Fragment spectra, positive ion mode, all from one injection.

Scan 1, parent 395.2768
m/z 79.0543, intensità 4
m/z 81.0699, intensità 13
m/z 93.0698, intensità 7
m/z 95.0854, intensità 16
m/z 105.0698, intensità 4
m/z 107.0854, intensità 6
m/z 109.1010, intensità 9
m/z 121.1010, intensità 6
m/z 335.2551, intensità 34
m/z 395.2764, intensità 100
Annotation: Losses from the precursor: C2H4O2 to 335.2551. Fragments with one fitting formula: 109.1010 C8H13+, 107.0854 C8H11+, 105.0698 C8H9+, 95.0854 C7H11+, 93.0698 C7H9+, 81.0699 C6H9+, 79.0543 C6H7+. Candidate ion formulas, none certain: C21H40NaO5+ (score 0.12, explains 96%). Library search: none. Retention time: 306 s.

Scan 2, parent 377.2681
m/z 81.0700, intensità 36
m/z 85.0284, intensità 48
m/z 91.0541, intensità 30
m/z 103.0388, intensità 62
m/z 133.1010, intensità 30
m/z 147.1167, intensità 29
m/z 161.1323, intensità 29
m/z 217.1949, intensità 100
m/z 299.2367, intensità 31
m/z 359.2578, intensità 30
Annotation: Tentative composition C21H38NaO4+. Estimated probability 0.64. Retention time: 313 s.
Peak formulas, by exact mass: 81.0700 = C6H9+ | 85.0284 = C4H5O2+ | 91.0541 = C7H7+ | 103.0388 = C4H7O3+ | 147.1167 = C11H15+ | 161.1323 = C12H17+ | 217.1949 = C16H25+ | 299.2367 = C21H31O+ (H7NaO3 lost)

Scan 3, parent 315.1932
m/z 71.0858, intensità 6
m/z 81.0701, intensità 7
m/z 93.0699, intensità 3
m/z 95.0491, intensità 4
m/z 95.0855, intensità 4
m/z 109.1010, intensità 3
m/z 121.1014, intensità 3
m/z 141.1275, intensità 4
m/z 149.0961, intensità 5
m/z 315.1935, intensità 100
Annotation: Tentative composition C18H28NaO3+. Another ion of the same compound would help confirm this. Estimated probability 0.86. Retention time: 314 s.
Peak formulas, by exact mass: 71.0858 = C5H11+ | 81.0701 = C6H9+ | 93.0699 = C7H9+ | 95.0491 = C6H7O+ | 95.0855 = C7H11+ | 109.1010 = C8H13+ | 141.1275 = C9H17O+ | 149.0961 = C10H13O+ | 315.1935 = C18H28NaO3+ (precursor)

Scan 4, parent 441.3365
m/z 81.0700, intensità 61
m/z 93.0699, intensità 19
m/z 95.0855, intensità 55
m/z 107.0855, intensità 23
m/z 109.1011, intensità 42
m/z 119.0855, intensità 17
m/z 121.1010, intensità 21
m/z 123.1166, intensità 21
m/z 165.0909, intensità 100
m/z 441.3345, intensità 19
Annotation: Fragments with one fitting formula: 165.0909 C10H13O2+, 119.0855 C9H11+, 109.1011 C8H13+, 107.0855 C8H11+, 95.0855 C7H11+, 93.0699 C7H9+, 81.0700 C6H9+. No confident formula. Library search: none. Retention time: 316 s.

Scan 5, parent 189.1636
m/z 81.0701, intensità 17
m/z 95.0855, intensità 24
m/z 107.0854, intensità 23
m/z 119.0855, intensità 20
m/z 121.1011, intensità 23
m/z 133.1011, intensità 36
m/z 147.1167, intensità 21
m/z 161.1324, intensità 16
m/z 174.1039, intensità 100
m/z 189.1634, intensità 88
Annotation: Composition C14H21+; not identified further. Estimated probability 1.00. Retention time: 316 s.
Peak formulas, by exact mass: 81.0701 = C6H9+ | 95.0855 = C7H11+ (C7H10 lost) | 107.0854 = C8H11+ (C6H10 lost) | 119.0855 = C9H11+ (C5H10 lost) | 147.1167 = C11H15+ (C3H6 lost) | 161.1324 = C12H17+ (C2H4 lost) | 189.1634 = C14H21+ (precursor)

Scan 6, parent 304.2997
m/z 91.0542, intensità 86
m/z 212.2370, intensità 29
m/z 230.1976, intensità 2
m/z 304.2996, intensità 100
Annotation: [M]+ of C21H38N; a weak lead is Benzododecinium, CCCCCCCCCCCC[N+](C)(C)Cc1ccccc1 or something close to it. Estimated probability 0.69. Retention time: 318 s.
Chance of each structure for C21H38N [M]+: Benzododecinium, CCCCCCCCCCCC[N+](C)(C)Cc1ccccc1 69% | other 31%
Peak formulas, by exact mass: 91.0542 = C7H7+ | 212.2370 = C14H30N+ (C7H8 lost) | 304.2996 = C21H38N+ (precursor)

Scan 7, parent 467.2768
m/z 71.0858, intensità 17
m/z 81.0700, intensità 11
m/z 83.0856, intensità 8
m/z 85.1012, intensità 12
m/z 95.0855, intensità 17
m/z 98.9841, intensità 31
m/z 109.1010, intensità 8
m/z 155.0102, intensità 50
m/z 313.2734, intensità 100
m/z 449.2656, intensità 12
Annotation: Tentative composition C22H44O8P+. Class: Glycerophospholipids. Estimated probability 0.68. Retention time: 319 s.
Peak formulas, by exact mass: 71.0858 = C5H11+ | 81.0700 = C6H9+ | 83.0856 = C6H11+ | 85.1012 = C6H13+ | 95.0855 = C7H11+ | 98.9841 = H4O4P+ | 109.1010 = C8H13+ | 155.0102 = C3H8O5P+ | 313.2734 = C19H37O3+ | 449.2656 = C22H42O7P+ (H2O lost)

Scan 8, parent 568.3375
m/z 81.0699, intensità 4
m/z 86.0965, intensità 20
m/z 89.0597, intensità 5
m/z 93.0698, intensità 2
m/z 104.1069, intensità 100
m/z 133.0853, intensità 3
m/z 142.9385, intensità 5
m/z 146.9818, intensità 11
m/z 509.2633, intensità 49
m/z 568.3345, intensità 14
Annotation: Ion C28H52NNaO7P+, likely [M+Na]+ of C28H52NO7P; structure open. Class: Glycerophospholipids. Estimated probability 0.92. Retention time: 321 s.
Peak formulas, by exact mass: 86.0965 = C5H12N+ | 104.1069 = C5H14NO+ | 146.9818 = C2H5NaO4P+ | 509.2633 = C25H43NaO7P+ (C3H9N lost) | 568.3345 = C28H52NNaO7P+ (precursor)

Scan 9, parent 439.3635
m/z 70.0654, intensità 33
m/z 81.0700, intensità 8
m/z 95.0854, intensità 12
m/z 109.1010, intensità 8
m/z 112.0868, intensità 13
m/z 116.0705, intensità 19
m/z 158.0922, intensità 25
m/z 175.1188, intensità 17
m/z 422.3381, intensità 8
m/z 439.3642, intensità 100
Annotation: Probably FA 18:1 amide of arginine, C24H46N4O3, as [M+H]+. Estimated probability 0.85. Retention time: 325 s.
Peak formulas, by exact mass: 70.0654 = C4H8N+ | 81.0700 = C6H9+ | 95.0854 = C7H11+ | 109.1010 = C8H13+ | 112.0868 = C5H10N3+ | 116.0705 = C5H10NO2+ | 158.0922 = C6H12N3O2+ | 175.1188 = C6H15N4O2+ | 422.3381 = C24H44N3O3+ (NH3 lost) | 439.3642 = C24H47N4O3+ (precursor)

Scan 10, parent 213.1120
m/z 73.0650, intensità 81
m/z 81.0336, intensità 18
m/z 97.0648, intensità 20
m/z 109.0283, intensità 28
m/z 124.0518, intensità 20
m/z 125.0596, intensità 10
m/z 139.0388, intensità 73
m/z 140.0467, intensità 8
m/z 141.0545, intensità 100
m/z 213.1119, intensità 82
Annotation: Ion C11H17O4+, likely [M+H]+ of C11H16O4; structure open. Estimated probability 0.84. Retention time: 325 s.
Peak formulas, by exact mass: 73.0650 = C4H9O+ | 81.0336 = C5H5O+ | 97.0648 = C6H9O+ | 109.0283 = C6H5O2+ | 124.0518 = C7H8O2+• | 125.0596 = C7H9O2+ (C4H8O2 lost) | 139.0388 = C7H7O3+ (C4H10O lost) | 141.0545 = C7H9O3+ (C4H8O lost) | 213.1119 = C11H17O4+ (precursor)

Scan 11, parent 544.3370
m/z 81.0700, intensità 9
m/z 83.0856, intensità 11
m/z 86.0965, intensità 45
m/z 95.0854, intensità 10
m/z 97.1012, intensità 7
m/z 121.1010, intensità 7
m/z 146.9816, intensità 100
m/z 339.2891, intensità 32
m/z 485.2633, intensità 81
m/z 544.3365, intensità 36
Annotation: Probably LPC 18:1, C26H52NO7P, as [M+Na]+. Estimated probability 0.89. Retention time: 326 s.
Peak formulas, by exact mass: 81.0700 = C6H9+ | 83.0856 = C6H11+ | 86.0965 = C5H12N+ | 95.0854 = C7H11+ | 97.1012 = C7H13+ | 146.9816 = C2H5NaO4P+ | 339.2891 = C21H39O3+ | 485.2633 = C23H43NaO7P+ (C3H9N lost) | 544.3365 = C26H52NNaO7P+ (precursor)

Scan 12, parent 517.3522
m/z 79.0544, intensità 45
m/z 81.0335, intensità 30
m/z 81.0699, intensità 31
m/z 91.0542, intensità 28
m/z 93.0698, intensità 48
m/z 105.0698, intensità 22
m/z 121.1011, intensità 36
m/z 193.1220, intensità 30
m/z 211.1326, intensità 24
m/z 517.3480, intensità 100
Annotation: Candidate ion formulas, none certain: C31H49O6+ (score 0.90, explains 96%). If C31H49O6+: peaks explained: 211.1326 C12H19O3+, 193.1220 C12H17O2+, 105.0698 C8H9+, 93.0698 C7H9+, 91.0542 C7H7+, 81.0699 C6H9+, 81.0335 C5H5O+, 79.0544 C6H7+. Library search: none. Retention time: 327 s.

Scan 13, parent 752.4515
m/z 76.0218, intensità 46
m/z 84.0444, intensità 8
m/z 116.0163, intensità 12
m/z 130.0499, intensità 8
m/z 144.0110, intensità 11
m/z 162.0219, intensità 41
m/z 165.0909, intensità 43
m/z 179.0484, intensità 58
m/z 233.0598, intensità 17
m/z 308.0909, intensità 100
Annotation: Ion C39H66N3O9S+, likely [M+H]+ of C39H65N3O9S; structure open. Estimated probability 0.85. Retention time: 329 s.
Peak formulas, by exact mass: 76.0218 = C2H6NS+ | 84.0444 = C4H6NO+ | 116.0163 = C4H6NOS+ | 130.0499 = C5H8NO3+ | 144.0110 = C5H6NO2S+ | 162.0219 = C5H8NO3S+ | 165.0909 = C10H13O2+

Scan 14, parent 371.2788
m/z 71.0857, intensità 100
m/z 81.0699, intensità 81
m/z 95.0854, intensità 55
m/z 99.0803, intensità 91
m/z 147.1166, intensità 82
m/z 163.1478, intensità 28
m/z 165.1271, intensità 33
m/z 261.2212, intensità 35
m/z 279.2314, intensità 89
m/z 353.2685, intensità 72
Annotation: Probably MG 18:2;O, C21H38O5, as [M+H]+. Estimated probability 0.71. Retention time: 332 s.
Peak formulas, by exact mass: 71.0857 = C5H11+ | 81.0699 = C6H9+ | 95.0854 = C7H11+ | 99.0803 = C6H11O+ | 147.1166 = C11H15+ | 163.1478 = C12H19+ | 165.1271 = C11H17O+ | 261.2212 = C18H29O+ | 279.2314 = C18H31O2+ (C3H8O3 lost) | 353.2685 = C21H37O4+ (H2O lost)

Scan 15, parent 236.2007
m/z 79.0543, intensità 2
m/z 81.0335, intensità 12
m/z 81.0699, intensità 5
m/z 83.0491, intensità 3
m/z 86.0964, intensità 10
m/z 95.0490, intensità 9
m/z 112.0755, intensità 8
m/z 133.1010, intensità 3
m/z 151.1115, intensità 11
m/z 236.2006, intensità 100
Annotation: Probably FA 10:2 amide of piperidine, C15H25NO, as [M+H]+. Estimated probability 0.89. Retention time: 333 s.
Peak formulas, by exact mass: 79.0543 = C6H7+ | 81.0335 = C5H5O+ | 81.0699 = C6H9+ | 83.0491 = C5H7O+ | 86.0964 = C5H12N+ | 95.0490 = C6H7O+ | 112.0755 = C6H10NO+ | 151.1115 = C10H15O+ (C5H11N lost) | 236.2006 = C15H26NO+ (precursor)

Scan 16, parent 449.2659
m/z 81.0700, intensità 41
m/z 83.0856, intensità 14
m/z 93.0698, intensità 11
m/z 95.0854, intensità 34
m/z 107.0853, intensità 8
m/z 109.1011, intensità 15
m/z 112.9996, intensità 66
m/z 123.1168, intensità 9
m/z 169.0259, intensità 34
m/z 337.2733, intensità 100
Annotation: [M+H]+ of C22H41O7P; a weak lead is CCCCCC=CCC=CCCCCCCCC(=O)OCC(O)COP(=O)(O)OC or something close to it. Estimated probability 0.52. Retention time: 336 s.
Chance of each structure for C22H41O7P [M+H]+: CCCCCC=CCC=CCCCCCCCC(=O)OCC(O)COP(=O)(O)OC 26% | CCCCCC=CCC=CCCCCCCCC(=O)OC(CO)COP(=O)(O)OC (in silico) 5% | other 69%
Peak formulas, by exact mass: 81.0700 = C6H9+ | 83.0856 = C6H11+ | 93.0698 = C7H9+ | 95.0854 = C7H11+ | 107.0853 = C8H11+ | 109.1011 = C8H13+ | 112.9996 = CH6O4P+ | 169.0259 = C4H10O5P+ | 337.2733 = C21H37O3+

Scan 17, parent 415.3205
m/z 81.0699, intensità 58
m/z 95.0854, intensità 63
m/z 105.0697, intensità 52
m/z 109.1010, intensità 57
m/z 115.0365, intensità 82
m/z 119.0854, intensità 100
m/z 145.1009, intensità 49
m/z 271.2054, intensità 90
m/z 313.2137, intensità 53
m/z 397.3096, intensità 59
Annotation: Ion C27H43O3+, likely [M+H]+ of C27H42O3; structure open. This scan alone may not settle the call. Estimated probability 0.76. Retention time: 336 s.
Chance of each structure for C27H42O3 [M+H]+: Smilagenone, CC1CCC2(OC1)OC1CC3C4CCC5CC(=O)CCC5(C)C4CCC3(C)C1C2C 25% | CC1CCC2(OC1)OC1C(=O)C3C4CCC5CCCCC5(C)C4CCC3(C)C1C2C 5% | CC1CCC2(OC1)OC1CC3C4CC(O)C5CC=CCC5(C)C4CCC3(C)C1C2C 4% | CC1CCC2(OC1)OC1CC3C4CCC5CCCCC5(C)C4C(=O)CC3(C)C1C2C 3% | other 63%
Peak formulas, by exact mass: 81.0699 = C6H9+ | 95.0854 = C7H11+ | 105.0697 = C8H9+ | 109.1010 = C8H13+ | 119.0854 = C9H11+ | 145.1009 = C11H13+ | 271.2054 = C19H27O+ | 397.3096 = C27H41O2+ (H2O lost)

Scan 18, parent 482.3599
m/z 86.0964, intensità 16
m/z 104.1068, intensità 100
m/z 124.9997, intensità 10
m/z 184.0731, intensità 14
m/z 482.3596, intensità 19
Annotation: Probably LPC O-16:0, C24H52NO6P, as [M+H]+. Estimated probability 0.84. Retention time: 337 s.
Peak formulas, by exact mass: 86.0964 = C5H12N+ | 104.1068 = C5H14NO+ | 124.9997 = C2H6O4P+ | 184.0731 = C5H15NO4P+ | 482.3596 = C24H53NO6P+ (precursor)

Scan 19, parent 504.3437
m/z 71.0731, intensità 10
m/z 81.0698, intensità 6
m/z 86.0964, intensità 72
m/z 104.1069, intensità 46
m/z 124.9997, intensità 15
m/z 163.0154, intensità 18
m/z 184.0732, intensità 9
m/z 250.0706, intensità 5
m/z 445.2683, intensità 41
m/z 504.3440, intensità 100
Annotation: Probably LPC O-16:0, C24H52NO6P, as [M+Na]+. Another ion of the same compound would help confirm this. Estimated probability 0.70. Retention time: 338 s.
Peak formulas, by exact mass: 81.0698 = C6H9+ | 86.0964 = C5H12N+ | 104.1069 = C5H14NO+ | 445.2683 = C21H43NaO6P+ (C3H9N lost) | 504.3440 = C24H52NNaO6P+ (precursor)

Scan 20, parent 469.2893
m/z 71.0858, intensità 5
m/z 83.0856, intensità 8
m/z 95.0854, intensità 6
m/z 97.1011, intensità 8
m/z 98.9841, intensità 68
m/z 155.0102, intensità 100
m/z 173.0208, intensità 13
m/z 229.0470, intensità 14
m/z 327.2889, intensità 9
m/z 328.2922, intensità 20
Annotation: Fragments with one fitting formula: 97.1011 C7H13+, 95.0854 C7H11+, 83.0856 C6H11+, 71.0858 C5H11+. No confident formula. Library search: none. Retention time: 341 s.

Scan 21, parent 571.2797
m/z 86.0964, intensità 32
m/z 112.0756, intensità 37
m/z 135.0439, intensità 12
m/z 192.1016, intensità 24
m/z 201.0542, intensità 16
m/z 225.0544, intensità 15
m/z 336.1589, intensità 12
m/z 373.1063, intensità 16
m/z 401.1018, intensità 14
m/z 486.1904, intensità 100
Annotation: [M+H]+ of C34H38N2O6; a weak lead is O=C(C=CC1C(C(=O)N2CCCCC2)C(C=Cc2ccc3c(c2)OCO3)C1c1ccc2c(c1)OCO2)N1CCCCC1 or something close to it. Class: Benzodioxoles. Estimated probability 0.52. Retention time: 343 s.
Chance of each structure for C34H38N2O6 [M+H]+: O=C(C1C=CC(c2ccc3c(c2)OCO3)C(C=Cc2ccc3c(c2)OCO3)C1C(=O)N1CCCCC1)N1CCCCC1 14% | O=C(C1C=CC(c2ccc3c(c2)OCO3)C(C(=O)N2CCCCC2)C1C=Cc1ccc2c(c1)OCO2)N1CCCCC1 5% | O=C(C=CC1C(C(=O)N2CCCCC2)C(C=Cc2ccc3c(c2)OCO3)C1c1ccc2c(c1)OCO2)N1CCCCC1 3% | O=C(C=CC1C(C(=O)N2CCCCC2)C=CC(c2ccc3c(c2)OCO3)C1c1ccc2c(c1)OCO2)N1CCCCC1 3% | other 75%
Peak formulas, by exact mass: 86.0964 = C5H12N+ | 112.0756 = C6H10NO+ | 135.0439 = C8H7O2+ | 192.1016 = C11H14NO2+ | 201.0542 = C12H9O3+ | 225.0544 = C14H9O3+ | 336.1589 = C21H22NO3+ | 373.1063 = C23H17O5+ | 401.1018 = C24H17O6+ | 486.1904 = C29H28NO6+ (C5H11N lost)

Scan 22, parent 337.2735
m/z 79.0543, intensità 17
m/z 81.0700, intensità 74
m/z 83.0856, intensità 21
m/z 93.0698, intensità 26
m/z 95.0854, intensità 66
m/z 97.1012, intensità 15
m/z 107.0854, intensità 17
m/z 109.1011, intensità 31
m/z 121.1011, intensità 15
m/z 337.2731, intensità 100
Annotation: Ion C21H37O3+, likely [M+H-H2O]+ of C21H38O4; structure open. Estimated probability 0.88. Retention time: 345 s.
Peak formulas, by exact mass: 79.0543 = C6H7+ | 81.0700 = C6H9+ | 83.0856 = C6H11+ | 93.0698 = C7H9+ | 95.0854 = C7H11+ | 97.1012 = C7H13+ | 107.0854 = C8H11+ | 109.1011 = C8H13+ | 337.2731 = C21H37O3+ (precursor)

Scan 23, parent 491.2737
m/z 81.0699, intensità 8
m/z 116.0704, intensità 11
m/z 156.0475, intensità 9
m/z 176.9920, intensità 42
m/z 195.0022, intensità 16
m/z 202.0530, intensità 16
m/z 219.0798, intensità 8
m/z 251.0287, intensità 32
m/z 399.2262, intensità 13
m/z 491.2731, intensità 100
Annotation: Fragments with one fitting formula: 116.0704 C5H10NO2+, 81.0699 C6H9+. No confident formula. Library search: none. Retention time: 346 s.

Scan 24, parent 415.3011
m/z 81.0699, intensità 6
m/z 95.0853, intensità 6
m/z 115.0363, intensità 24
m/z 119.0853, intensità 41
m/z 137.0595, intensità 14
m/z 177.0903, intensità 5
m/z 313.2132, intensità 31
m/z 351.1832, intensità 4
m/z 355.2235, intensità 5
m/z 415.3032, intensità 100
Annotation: Fragments with one fitting formula: 119.0853 C9H11+, 95.0853 C7H11+, 81.0699 C6H9+. No confident formula. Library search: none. Retention time: 347 s.

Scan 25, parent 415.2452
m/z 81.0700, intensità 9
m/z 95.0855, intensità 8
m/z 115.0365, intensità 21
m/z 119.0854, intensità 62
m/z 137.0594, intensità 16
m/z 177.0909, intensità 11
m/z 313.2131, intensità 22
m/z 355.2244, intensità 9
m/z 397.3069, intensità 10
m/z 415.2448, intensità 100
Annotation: Ion C23H36NaO5+, likely [M+Na]+ of C23H36O5; structure open. Estimated probability 0.86. Retention time: 347 s.
Peak formulas, by exact mass: 81.0700 = C6H9+ | 95.0855 = C7H11+ | 115.0365 = C3H8NaO3+ | 119.0854 = C9H11+ | 137.0594 = C8H9O2+ | 177.0909 = C11H13O2+ | 313.2131 = C19H30NaO2+ | 355.2244 = C21H32NaO3+ (C2H4O2 lost) | 415.2448 = C23H36NaO5+ (precursor)

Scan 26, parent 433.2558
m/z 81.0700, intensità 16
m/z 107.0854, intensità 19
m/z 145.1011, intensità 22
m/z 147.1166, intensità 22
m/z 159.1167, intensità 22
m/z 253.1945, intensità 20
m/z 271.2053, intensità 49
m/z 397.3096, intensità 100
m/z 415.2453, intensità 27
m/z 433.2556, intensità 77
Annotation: Tentative composition C23H38NaO6+. This scan alone may not settle the call. Estimated probability 0.76. Retention time: 349 s.
Peak formulas, by exact mass: 81.0700 = C6H9+ | 107.0854 = C8H11+ | 145.1011 = C11H13+ | 147.1166 = C11H15+ | 159.1167 = C12H15+ | 271.2053 = C19H27O+ | 415.2453 = C23H36NaO5+ (H2O lost) | 433.2556 = C23H38NaO6+ (precursor)

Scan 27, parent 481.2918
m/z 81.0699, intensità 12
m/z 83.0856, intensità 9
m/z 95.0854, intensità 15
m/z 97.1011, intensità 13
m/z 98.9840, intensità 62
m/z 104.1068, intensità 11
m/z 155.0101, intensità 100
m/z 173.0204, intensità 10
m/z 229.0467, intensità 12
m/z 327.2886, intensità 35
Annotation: A weak lead: LPG O-17:2, C23H45O8P, [M+H]+. Estimated probability 0.55. Retention time: 349 s.
Peak formulas, by exact mass: 81.0699 = C6H9+ | 83.0856 = C6H11+ | 95.0854 = C7H11+ | 97.1011 = C7H13+ | 98.9840 = H4O4P+ | 155.0101 = C3H8O5P+ | 173.0204 = C3H10O6P+ | 229.0467 = C6H14O7P+ | 327.2886 = C20H39O3+

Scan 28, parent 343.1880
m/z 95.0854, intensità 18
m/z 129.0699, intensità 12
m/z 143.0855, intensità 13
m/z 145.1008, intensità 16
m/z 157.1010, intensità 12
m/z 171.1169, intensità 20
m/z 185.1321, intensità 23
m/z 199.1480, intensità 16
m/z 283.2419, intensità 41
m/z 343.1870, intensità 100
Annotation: Composition C19H28NaO4+; not identified further. Another ion of the same compound would help confirm this. Estimated probability 0.95. Retention time: 354 s.
Peak formulas, by exact mass: 95.0854 = C7H11+ | 129.0699 = C10H9+ | 143.0855 = C11H11+ | 145.1008 = C11H13+ | 157.1010 = C12H13+ | 171.1169 = C13H15+ | 185.1321 = C14H17+ | 199.1480 = C15H19+ | 343.1870 = C19H28NaO4+ (precursor)

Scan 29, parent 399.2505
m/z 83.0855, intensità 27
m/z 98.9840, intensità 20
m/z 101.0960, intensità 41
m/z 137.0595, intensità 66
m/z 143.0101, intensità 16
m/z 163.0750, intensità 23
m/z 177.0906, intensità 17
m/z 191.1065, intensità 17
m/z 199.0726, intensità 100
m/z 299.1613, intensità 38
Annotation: [M+H]+ of C18H39O7P, probably Tri(butoxyethyl)phosphate, CCCCOCCOP(=O)(OCCOCCCC)OCCOCCCC. Estimated probability 0.84. Retention time: 354 s.
Chance of each structure for C18H39O7P [M+H]+: Tri(butoxyethyl)phosphate, CCCCOCCOP(=O)(OCCOCCCC)OCCOCCCC 84% | other 16%
Peak formulas, by exact mass: 83.0855 = C6H11+ | 98.9840 = H4O4P+ | 101.0960 = C6H13O+ from *CCOCCCC | 137.0595 = C8H9O2+ | 143.0101 = C2H8O5P+ | 163.0750 = C10H11O2+ | 177.0906 = C11H13O2+ | 191.1065 = C12H15O2+ | 199.0726 = C6H16O5P+ | 299.1613 = C12H28O6P+ from *OP(=O)(OCCOCCCC)OCCOCCCC

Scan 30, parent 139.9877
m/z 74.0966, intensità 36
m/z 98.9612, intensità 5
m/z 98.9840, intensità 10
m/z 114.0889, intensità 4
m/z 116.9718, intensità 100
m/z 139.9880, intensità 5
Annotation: Reads as inorganic or metal-containing ion. Estimated probability 0.80. Retention time: 355 s.

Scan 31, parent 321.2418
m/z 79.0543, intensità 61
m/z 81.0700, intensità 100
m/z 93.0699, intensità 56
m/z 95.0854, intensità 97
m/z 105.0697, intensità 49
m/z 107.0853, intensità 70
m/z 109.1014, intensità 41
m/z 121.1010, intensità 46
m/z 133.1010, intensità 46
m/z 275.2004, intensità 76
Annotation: A weak lead: FA 18:4;O ethyl ester, C20H32O3, [M+H]+. Estimated probability 0.59. Retention time: 356 s.
Peak formulas, by exact mass: 79.0543 = C6H7+ | 81.0700 = C6H9+ | 93.0699 = C7H9+ | 95.0854 = C7H11+ | 105.0697 = C8H9+ | 107.0853 = C8H11+ | 109.1014 = C8H13+ | 275.2004 = C18H27O2+ (C2H6O lost)

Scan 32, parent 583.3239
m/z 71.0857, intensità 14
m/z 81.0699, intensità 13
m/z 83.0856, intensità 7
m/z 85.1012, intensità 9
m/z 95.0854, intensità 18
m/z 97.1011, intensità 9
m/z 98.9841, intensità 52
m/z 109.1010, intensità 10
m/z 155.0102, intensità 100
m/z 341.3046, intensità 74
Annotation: A weak lead: LPI 18:0, C27H53O12P, [M+H-H2O]+. Estimated probability 0.56. Retention time: 357 s.
Peak formulas, by exact mass: 71.0857 = C5H11+ | 81.0699 = C6H9+ | 83.0856 = C6H11+ | 85.1012 = C6H13+ | 95.0854 = C7H11+ | 97.1011 = C7H13+ | 98.9841 = H4O4P+ | 109.1010 = C8H13+ | 155.0102 = C3H8O5P+ | 341.3046 = C21H41O3+

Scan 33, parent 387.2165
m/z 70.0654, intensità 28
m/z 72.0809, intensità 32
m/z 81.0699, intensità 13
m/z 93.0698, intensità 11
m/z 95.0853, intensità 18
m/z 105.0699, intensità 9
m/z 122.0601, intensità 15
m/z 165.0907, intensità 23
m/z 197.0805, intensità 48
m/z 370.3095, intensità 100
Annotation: Fragments with one fitting formula: 122.0601 C7H8NO+, 105.0699 C8H9+, 95.0853 C7H11+, 93.0698 C7H9+, 81.0699 C6H9+, 72.0809 C4H10N+, 70.0654 C4H8N+. Possible markers: 70.0654 (proline immonium). No confident formula. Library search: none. Retention time: 359 s.

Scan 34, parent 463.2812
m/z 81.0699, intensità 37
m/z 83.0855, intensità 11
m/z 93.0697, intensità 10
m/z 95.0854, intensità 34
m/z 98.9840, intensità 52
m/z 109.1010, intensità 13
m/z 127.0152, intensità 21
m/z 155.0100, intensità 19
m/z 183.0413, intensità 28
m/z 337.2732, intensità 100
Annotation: [M+H]+ of C23H43O7P; a weak lead is CCCCCC=CCC=CCCCCCCCC(=O)OCC(O)COP(=O)(O)OCC or something close to it. Class: Glycerophospholipids. Estimated probability 0.52. Retention time: 361 s.
Chance of each structure for C23H43O7P [M+H]+: CCCCCC=CCC=CCCCCCCCC(=O)OCC(O)COP(=O)(O)OCC 35% | CCCCCC=CCC=CCCCCCCCC(=O)OC(CO)COP(=O)(O)OCC (in silico) 3% | other 62%
Peak formulas, by exact mass: 81.0699 = C6H9+ | 83.0855 = C6H11+ | 93.0697 = C7H9+ | 95.0854 = C7H11+ | 98.9840 = H4O4P+ | 109.1010 = C8H13+ | 127.0152 = C2H8O4P+ | 155.0100 = C3H8O5P+ | 183.0413 = C5H12O5P+ | 337.2732 = C21H37O3+

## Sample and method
Organisms in the study include: Homo sapiens, Solanum lycopersicum
MS platform: Q Exactive
Material: mixture of extracts
Extract: 70/30 methanol/water, SPE
Group: mixture percent fecal 1_fecal 2_tomato_serum: 40_20_20_20
Method: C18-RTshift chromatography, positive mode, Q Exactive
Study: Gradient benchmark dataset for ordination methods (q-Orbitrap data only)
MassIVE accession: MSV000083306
